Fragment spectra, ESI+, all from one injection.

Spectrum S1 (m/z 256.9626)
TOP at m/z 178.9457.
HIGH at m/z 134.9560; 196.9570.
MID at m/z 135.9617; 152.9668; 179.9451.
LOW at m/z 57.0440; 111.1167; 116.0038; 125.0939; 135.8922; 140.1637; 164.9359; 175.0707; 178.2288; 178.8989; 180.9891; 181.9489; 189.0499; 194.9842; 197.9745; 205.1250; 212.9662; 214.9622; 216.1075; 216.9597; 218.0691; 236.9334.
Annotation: Likely inorganic or metal-containing ion. This scan alone may not settle the call. Confidence 0.68. Retention time: 96 s.

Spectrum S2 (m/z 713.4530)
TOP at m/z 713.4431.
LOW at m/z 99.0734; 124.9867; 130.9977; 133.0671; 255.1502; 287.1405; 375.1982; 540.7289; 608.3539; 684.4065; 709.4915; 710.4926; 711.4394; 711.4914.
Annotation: Ion formula probably C36H66NaO12+. Another ion of the same compound would help confirm this. Retention time: 323 s.

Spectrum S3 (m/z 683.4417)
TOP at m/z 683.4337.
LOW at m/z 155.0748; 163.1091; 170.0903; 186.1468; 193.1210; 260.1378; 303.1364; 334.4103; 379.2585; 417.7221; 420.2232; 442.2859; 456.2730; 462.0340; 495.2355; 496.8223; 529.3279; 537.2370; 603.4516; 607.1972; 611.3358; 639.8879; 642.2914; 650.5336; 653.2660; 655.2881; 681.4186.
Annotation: Ion formula probably C35H64NaO11+. Another ion of the same compound would help confirm this. Retention time: 364 s.

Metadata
Species: Cyanobacteria
Instrument: maXis
Preparation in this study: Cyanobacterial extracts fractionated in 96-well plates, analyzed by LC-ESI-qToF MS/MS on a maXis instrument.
Sample: method: LC-ESI-qToF MS/MS, maXis
Project: Cyanobacteria
